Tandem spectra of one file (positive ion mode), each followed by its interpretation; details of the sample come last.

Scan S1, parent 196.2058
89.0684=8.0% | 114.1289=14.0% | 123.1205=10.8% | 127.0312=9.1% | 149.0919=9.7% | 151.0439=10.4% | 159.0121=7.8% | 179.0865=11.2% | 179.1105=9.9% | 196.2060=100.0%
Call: Ion formula probably C13H26N+. Retention 3.0 min.

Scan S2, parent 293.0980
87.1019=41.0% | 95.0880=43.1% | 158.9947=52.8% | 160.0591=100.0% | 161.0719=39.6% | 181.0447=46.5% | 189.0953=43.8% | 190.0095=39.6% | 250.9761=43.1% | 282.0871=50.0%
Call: Tentatively EDTA, O=C(O)CN(CCN(CC(=O)O)CC(=O)O)CC(=O)O (C10H16N2O8, [M+H]+). Retention 3.1 min.

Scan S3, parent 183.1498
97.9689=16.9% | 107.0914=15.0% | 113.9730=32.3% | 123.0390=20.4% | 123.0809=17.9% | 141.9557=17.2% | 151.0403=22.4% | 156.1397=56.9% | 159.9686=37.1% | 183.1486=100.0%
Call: Ion formula C10H19N2O+; adduct and structure open. This scan alone may not settle the call. Retention 3.2 min.

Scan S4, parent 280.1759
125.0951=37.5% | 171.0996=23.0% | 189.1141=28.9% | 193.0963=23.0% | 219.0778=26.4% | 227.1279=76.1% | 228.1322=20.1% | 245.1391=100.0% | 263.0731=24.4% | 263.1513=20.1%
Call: Ion formula probably C12H26NO6+. Some main peaks are unassigned, so the spectrum may be mixed. Retention 3.1 min.

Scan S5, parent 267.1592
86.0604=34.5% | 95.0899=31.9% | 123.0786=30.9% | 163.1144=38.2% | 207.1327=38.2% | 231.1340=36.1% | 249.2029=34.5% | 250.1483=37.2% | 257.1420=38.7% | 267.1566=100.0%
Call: Ion formula probably C15H23O4+. Some main peaks are unassigned, so the spectrum may be mixed. Retention 3.2 min.

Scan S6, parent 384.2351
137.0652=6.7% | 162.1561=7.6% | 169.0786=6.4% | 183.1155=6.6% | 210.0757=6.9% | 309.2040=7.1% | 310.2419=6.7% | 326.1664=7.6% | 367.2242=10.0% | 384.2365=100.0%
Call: Ion formula probably C20H34NO6+. This scan alone may not settle the call. Retention 3.4 min.

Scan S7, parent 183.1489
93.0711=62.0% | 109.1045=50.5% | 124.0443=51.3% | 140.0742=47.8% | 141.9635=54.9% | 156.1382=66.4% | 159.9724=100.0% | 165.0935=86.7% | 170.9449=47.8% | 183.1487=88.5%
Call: Ion formula C10H19N2O+; adduct and structure open. This scan alone may not settle the call. Some main peaks are unassigned, so the spectrum may be mixed. Retention 3.3 min.

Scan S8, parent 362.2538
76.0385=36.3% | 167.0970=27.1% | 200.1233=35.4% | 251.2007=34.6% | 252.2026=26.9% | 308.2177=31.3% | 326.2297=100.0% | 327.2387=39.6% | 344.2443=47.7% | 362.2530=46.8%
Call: Ion formula C18H36NO6+; adduct and structure open. This scan alone may not settle the call. Retention 3.3 min.

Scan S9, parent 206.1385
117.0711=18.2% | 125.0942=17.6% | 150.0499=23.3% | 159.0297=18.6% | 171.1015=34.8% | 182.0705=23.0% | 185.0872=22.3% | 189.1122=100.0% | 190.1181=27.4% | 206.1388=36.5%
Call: Ion formula probably C9H20NO4+. Retention 3.2 min.

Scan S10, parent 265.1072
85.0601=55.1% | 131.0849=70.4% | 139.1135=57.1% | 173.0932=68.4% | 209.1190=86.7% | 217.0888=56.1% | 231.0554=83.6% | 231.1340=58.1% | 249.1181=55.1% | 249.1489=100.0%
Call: Ion formula probably C14H17O5+. Some main peaks are unassigned, so the spectrum may be mixed. Retention 3.2 min.

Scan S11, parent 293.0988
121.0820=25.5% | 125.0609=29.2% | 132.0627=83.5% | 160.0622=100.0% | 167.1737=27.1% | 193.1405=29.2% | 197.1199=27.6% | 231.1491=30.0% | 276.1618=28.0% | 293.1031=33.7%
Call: Tentatively EDTA, O=C(O)CN(CCN(CC(=O)O)CC(=O)O)CC(=O)O (C10H16N2O8, [M+H]+). Retention 3.1 min.

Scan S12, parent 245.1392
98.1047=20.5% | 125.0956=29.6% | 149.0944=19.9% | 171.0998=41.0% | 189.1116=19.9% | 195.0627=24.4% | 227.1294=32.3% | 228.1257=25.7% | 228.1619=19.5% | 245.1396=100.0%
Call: Ion formula probably C12H21O5+. Some main peaks are unassigned, so the spectrum may be mixed. Retention 3.0 min.

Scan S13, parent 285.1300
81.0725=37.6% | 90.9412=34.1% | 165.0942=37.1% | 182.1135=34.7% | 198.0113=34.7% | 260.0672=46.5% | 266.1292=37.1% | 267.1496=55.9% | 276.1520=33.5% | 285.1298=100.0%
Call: Ion formula C12H22NaO6+; adduct and structure open. Another ion of the same compound would help confirm this. Some main peaks are unassigned, so the spectrum may be mixed. Retention 3.0 min.

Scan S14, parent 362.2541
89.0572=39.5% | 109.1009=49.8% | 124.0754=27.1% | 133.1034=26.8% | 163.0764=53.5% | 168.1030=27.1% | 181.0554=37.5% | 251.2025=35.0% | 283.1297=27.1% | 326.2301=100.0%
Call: Ion formula C18H36NO6+; adduct and structure open. This scan alone may not settle the call. Some main peaks are unassigned, so the spectrum may be mixed. Retention 3.2 min.

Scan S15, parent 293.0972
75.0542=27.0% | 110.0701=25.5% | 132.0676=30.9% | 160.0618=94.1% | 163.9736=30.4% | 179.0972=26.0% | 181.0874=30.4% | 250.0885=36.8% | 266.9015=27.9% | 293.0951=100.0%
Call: Tentatively EDTA, O=C(O)CN(CCN(CC(=O)O)CC(=O)O)CC(=O)O (C10H16N2O8, [M+H]+). Retention 3.1 min.

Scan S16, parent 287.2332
113.0326=3.1% | 127.1103=7.6% | 140.9036=3.0% | 172.0904=2.7% | 184.1703=100.0% [C11H22NO+ (loss of C4H9NO2)] | 185.0440=2.9% | 185.1721=13.5% | 191.1345=3.2% | 200.0839=2.7% | 287.2320=12.8% [C15H31N2O3+ (precursor)]
Call: Ion formula probably C15H31N2O3+. This scan alone may not settle the call. Retention 3.3 min.
Structure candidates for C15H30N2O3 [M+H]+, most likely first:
carboxymethyl-dimethyl-[3-(octanoylamino)propyl]azanium, CCCCCCCC(=O)NCCC[N+](C)(C)CC(=O)[O-] 19%
not listed 81%

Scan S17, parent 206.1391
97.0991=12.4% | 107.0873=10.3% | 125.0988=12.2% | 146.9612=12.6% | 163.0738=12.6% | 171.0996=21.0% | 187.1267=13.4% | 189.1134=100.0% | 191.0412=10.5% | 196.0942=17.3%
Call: Ion formula C9H20NO4+; adduct and structure open. This scan alone may not settle the call. Retention 3.2 min.

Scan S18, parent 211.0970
99.0430=7.7% [C5H7O2+ (loss of C6H8O2)] | 105.0321=38.9% | 106.0365=6.1% | 149.0595=100.0% [C9H9O2+ (piece *CCOC(=O)c1ccccc1)] | 150.0637=13.0% | 151.0719=5.7% | 153.0896=5.7% | 153.1314=7.5% | 176.1009=6.6% | 193.0936=6.0%
Call: [M+H]+ of C11H14O4, probably 2-(2-Hydroxyethoxy)ethyl benzoate, O=C(OCCOCCO)c1ccccc1. Likely class: Benzene and substituted derivatives. This scan alone may not settle the call. Retention 3.4 min.
Structure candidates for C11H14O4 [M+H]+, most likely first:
2-(2-Hydroxyethoxy)ethyl benzoate, O=C(OCCOCCO)c1ccccc1 75%
not listed 25%

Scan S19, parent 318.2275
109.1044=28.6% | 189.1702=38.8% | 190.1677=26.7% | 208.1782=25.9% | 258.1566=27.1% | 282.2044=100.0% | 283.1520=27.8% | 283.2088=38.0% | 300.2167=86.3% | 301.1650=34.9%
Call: Ion formula probably C16H32NO5+. Some main peaks are unassigned, so the spectrum may be mixed. Retention 3.3 min.

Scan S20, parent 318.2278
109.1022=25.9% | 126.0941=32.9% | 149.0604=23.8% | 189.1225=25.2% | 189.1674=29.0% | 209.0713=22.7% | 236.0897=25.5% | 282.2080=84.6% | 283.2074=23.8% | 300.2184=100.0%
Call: Ion formula probably C16H32NO5+. Some main peaks are unassigned, so the spectrum may be mixed. Retention 3.4 min.

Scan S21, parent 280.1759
110.1034=14.6% | 116.0709=16.1% | 125.0968=28.0% [C8H13O+ (loss of C4H13NO5)] | 189.1104=28.0% | 190.1232=15.6% [C12H16NO+ (loss of H10O5)] | 227.1271=70.2% [C12H19O4+ (loss of 2 H2O + NH3)] | 228.1331=17.5% | 237.0883=14.4% | 245.1387=100.0% [C12H21O5+ (loss of H2O + NH3)] | 263.1461=18.7%
Call: A weak lead: MG 9:1;O2, C12H22O6, [M+NH4]+. Retention 3.1 min.

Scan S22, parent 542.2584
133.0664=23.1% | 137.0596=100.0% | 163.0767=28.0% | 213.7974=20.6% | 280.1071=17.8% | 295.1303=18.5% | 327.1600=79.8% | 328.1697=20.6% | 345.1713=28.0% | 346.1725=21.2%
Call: Ion formula C26H40NO11+; adduct and structure open. Retention 3.1 min.

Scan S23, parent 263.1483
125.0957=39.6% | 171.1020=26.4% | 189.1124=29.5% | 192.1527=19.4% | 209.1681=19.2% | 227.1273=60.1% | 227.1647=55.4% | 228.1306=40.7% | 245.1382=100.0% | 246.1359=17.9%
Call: C12H23O6+; most likely C12H22O6 as [M+H]+. No structure assigned. Some main peaks are unassigned, so the spectrum may be mixed. Retention 3.0 min.

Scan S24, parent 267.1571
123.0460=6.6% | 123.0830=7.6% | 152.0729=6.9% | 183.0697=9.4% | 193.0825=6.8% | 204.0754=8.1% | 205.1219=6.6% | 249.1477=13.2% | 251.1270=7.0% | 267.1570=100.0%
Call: Ion formula probably C15H23O4+. This scan alone may not settle the call. Retention 3.1 min.

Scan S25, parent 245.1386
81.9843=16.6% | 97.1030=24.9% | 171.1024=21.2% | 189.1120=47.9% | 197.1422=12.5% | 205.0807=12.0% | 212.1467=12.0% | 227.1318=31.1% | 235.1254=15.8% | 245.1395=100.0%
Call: Ion formula C12H21O5+; adduct and structure open. This scan alone may not settle the call. Retention 3.0 min.

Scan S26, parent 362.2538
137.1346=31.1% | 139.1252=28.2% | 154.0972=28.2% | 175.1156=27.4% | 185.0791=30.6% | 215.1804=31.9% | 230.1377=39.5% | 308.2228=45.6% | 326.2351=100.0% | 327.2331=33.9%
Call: Ion formula C18H36NO6+; adduct and structure open. This scan alone may not settle the call. Some main peaks are unassigned, so the spectrum may be mixed. Retention 3.2 min.

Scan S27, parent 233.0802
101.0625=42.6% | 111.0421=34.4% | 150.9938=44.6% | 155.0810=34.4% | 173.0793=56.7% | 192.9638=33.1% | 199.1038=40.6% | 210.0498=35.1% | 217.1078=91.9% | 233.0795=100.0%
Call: Ion formula probably C11H14NaO4+. This scan alone may not settle the call. Some main peaks are unassigned, so the spectrum may be mixed. Retention 3.3 min.

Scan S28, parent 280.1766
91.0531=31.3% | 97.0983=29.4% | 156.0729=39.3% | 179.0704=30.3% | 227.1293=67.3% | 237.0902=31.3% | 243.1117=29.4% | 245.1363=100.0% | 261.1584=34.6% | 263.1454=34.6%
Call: Ion formula probably C12H26NO6+. This scan alone may not settle the call. Some main peaks are unassigned, so the spectrum may be mixed. Retention 3.1 min.

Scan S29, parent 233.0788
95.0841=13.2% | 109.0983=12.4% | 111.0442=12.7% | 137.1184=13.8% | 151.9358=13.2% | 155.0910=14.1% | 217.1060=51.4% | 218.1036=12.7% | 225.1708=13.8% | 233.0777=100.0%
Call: Ion formula probably C11H14NaO4+. This scan alone may not settle the call. Some main peaks are unassigned, so the spectrum may be mixed. Retention 3.3 min.

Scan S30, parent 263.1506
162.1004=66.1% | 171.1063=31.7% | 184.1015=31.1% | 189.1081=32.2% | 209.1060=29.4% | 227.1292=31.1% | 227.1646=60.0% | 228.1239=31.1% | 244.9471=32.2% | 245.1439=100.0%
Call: Ion formula probably C12H23O6+. This scan alone may not settle the call. Some main peaks are unassigned, so the spectrum may be mixed. Retention 3.0 min.

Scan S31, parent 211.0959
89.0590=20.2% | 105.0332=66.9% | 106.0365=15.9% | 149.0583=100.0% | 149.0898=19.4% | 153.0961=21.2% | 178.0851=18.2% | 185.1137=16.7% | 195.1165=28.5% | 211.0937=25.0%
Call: C11H15O4+; most likely C11H14O4 as [M+H]+. No structure assigned. Retention 3.3 min.

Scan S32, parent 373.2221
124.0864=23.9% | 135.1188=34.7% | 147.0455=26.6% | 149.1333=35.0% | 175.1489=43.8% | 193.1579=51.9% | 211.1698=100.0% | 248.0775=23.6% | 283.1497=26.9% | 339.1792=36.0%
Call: C19H33O7+; most likely C19H32O7 as [M+H]+. No structure assigned. Some main peaks are unassigned, so the spectrum may be mixed. Retention 3.2 min.

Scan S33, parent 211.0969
79.9362=9.4% | 95.0879=8.9% | 99.0421=8.8% | 105.0337=50.0% [C7H5O+ benzoyl] | 121.1038=14.0% | 137.0601=9.0% [C8H9O2+ (piece *COC(=O)c1ccccc1)] | 149.0592=100.0% [C9H9O2+ (piece *CCOC(=O)c1ccccc1)] | 150.0625=20.3% | 152.0410=9.2% | 193.9481=8.9%
Call: [M+H]+ of C11H14O4, probably 2-(2-Hydroxyethoxy)ethyl benzoate, O=C(OCCOCCO)c1ccccc1. Likely class: Benzene and substituted derivatives. This scan alone may not settle the call. Retention 3.3 min.
Structure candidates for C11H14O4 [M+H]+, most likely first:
2-(2-Hydroxyethoxy)ethyl benzoate, O=C(OCCOCCO)c1ccccc1 71%
not listed 29%

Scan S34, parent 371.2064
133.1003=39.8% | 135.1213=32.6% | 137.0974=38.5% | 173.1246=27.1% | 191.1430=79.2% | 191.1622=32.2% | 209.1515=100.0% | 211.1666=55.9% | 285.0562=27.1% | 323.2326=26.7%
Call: Ion formula C19H31O7+; adduct and structure open. This scan alone may not settle the call. Some main peaks are unassigned, so the spectrum may be mixed. Retention 3.1 min.

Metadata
Source given for the study: Homo sapiens
Instrument: maXis
Preparation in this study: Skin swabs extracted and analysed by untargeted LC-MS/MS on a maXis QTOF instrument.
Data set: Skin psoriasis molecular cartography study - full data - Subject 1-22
